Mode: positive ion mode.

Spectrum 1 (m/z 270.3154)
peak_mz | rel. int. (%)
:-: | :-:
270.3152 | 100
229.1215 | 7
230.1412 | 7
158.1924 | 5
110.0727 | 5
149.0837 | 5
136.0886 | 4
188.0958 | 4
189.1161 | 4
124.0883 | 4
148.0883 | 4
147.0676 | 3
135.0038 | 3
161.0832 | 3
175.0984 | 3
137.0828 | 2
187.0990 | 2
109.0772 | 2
Tentative composition C18H40N+. RT 7.3 min.

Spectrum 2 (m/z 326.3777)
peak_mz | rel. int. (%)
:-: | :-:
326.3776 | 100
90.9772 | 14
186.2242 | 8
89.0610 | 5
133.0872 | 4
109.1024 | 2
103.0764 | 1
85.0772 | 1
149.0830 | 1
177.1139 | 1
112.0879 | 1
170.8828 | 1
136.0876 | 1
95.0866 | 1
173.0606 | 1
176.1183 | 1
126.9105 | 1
Tentative composition C22H48N+. RT 7.1 min.

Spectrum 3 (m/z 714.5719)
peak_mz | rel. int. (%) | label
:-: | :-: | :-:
589.4283 | 100 | 
89.0602 | 72 | 
590.4315 | 42 | 
85.1017 | 34 | C6H13+
133.0860 | 25 | 
117.0913 | 24 | C6H13O2+
171.1378 | 14 | C10H19O2+
87.0446 | 13 | C4H7O2+
177.1121 | 12 | 
634.4579 | 10 | 
97.1016 | 8 | C7H13+
591.4341 | 6 | 
83.0861 | 6 | C6H11+
111.1171 | 6 | C8H15+
99.1173 | 6 | C7H15+
161.1172 | 5 | C8H17O3+
175.1327 | 5 | C9H19O3+
447.3456 | 4 | 
C37H80NO11+; most likely C37H76O11 as [M+NH4]+. No structure assigned. Class: Organooxygen compounds. Confidence 0.95. RT 6.0 min.
Candidates for C37H76O11 [M+NH4]+, with the chance of each: CCCCCCCCCCCCCCOCC(C)OCC(C)OCC(C)OCCOCCOCCOCCOCCOCCOCCO 18% | CCCCCCCCCCCCCOCC(C)OCC(C)OCC(C)OCC(C)OCCOCCOCCOCCOCCOCCO 8% | other 74%

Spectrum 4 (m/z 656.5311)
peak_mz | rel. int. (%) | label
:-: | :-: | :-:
89.0602 | 100 | 
85.1017 | 50 | C6H13+
117.0912 | 25 | C6H13O2+
133.0860 | 21 | 
87.0445 | 14 | C4H7O2+
177.1120 | 12 | 
97.1016 | 11 | C7H13+
301.2732 | 9 | C18H37O3+
271.2630 | 9 | C17H35O2+
99.1172 | 9 | C7H15+
111.1172 | 8 | C8H15+
83.0861 | 7 | C6H11+
131.1066 | 6 | C7H15O2+
113.1327 | 6 | C8H17+
183.2105 | 5 | C13H27+
257.2473 | 5 | C16H33O2+
221.1381 | 5 | 
175.1329 | 5 | C9H19O3+
Tentatively CCCCCCCCCCCCCCCCOCCOCCOCCOCCOCCOCCOCCOCCOCCO or a related isomer (C34H70O10, [M+NH4]+). Class: Organooxygen compounds. Confidence 0.52. RT 5.9 min.

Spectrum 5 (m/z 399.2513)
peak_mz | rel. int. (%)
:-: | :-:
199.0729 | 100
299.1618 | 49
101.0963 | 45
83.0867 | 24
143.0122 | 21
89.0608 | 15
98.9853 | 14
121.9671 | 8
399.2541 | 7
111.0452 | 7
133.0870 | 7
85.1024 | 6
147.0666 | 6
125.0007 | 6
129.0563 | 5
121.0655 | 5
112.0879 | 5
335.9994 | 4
Fragments with one fitting formula: 147.0666 C7H7N4+, 101.0963 C6H13O+. Tentative formulas, best first: C18H40O7P+ 0.19. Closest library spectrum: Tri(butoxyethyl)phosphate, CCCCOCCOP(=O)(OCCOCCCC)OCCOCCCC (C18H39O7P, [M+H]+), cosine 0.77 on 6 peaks; too weak to name it. RT 6.7 min.

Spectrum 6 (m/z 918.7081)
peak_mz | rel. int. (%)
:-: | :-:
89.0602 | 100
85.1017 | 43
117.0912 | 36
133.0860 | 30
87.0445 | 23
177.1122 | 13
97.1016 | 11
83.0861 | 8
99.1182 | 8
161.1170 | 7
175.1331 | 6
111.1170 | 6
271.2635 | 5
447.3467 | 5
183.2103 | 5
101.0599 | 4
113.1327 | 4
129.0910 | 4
Fragments with one fitting formula: 117.0912 C6H13O2+, 111.1170 C8H15+, 97.1016 C7H13+, 89.0602 C4H9O2+, 87.0445 C4H7O2+, 85.1017 C6H13+, 83.0861 C6H11+. RT 6.1 min.

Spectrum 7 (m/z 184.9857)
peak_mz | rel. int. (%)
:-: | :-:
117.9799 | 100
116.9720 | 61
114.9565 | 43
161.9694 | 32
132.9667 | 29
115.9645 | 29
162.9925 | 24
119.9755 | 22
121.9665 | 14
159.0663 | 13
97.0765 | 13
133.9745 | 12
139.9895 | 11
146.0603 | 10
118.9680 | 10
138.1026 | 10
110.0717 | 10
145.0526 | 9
Likely inorganic or metal-containing ion. Confidence 0.80. RT 6.7 min.

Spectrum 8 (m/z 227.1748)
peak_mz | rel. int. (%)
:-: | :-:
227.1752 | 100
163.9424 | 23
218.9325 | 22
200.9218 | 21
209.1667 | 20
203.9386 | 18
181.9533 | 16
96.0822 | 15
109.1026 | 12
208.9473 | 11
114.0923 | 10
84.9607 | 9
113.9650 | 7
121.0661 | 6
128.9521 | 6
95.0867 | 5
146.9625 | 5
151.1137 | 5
Tentative composition C12H23N2O2+. This spectrum alone may not be enough to confirm it. RT 8.3 min.

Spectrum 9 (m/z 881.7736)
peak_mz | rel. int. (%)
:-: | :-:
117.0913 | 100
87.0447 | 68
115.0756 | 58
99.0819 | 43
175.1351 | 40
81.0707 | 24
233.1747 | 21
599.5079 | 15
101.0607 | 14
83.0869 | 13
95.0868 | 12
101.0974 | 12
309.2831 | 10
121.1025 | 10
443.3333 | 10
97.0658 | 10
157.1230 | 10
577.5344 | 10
Fragments with one fitting formula: 157.1230 C9H17O2+, 117.0913 C6H13O2+, 115.0756 C6H11O2+, 87.0447 C4H7O2+, 81.0707 C6H9+. RT 7.3 min.

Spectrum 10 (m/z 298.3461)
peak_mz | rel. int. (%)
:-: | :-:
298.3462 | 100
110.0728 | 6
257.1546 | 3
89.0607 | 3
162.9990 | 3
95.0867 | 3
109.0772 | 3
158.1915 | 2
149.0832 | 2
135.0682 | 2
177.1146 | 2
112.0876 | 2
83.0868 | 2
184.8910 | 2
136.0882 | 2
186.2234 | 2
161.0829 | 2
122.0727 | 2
Tentative composition C20H44N+. A better scan would help confirm this. RT 7.5 min.

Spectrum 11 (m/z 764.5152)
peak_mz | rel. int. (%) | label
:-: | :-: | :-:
87.0446 | 100 | C4H7O2+
89.0602 | 23 | C4H9O2+
133.0860 | 15 | 
291.2315 | 10 | C19H31O2+
764.5173 | 9 | C39H74NO13+ (precursor)
85.1017 | 9 | C6H13+
121.0650 | 8 | C8H9O+
247.2054 | 8 | C17H27O+
131.0704 | 7 | C6H11O3+
147.0804 | 6 | C10H11O+
149.0961 | 4 | C10H13O+
88.0479 | 4 | 
177.1128 | 4 | C8H17O4+
165.0908 | 4 | 
175.0972 | 3 | 
219.1222 | 3 | 
135.0802 | 3 | 
163.1115 | 3 | 
[M+NH4]+ of C39H70O13; best candidate, uncertain: CCCCCCCCCc1ccc(OCCOCCOCCOCCOCCOCCOCCOCCOCCOCCOCCOC(C)=O)cc1. Class: Phenol ethers. Confidence 0.63. RT 5.6 min.
Candidates for C39H70O13 [M+NH4]+, with the chance of each: CCCCCCCCCc1ccc(OCCOCCOCCOCCOCCOCCOCCOCCOCCOCCOCCOC(C)=O)cc1 63% | other 37%

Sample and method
Source given for the study: environmental samples
MS platform: Q Exactive
Study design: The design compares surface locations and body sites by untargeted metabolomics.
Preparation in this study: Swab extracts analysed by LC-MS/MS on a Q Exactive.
Area: Driver
Material: car surface swab
Title: MS Human habitat Group 3
Tags: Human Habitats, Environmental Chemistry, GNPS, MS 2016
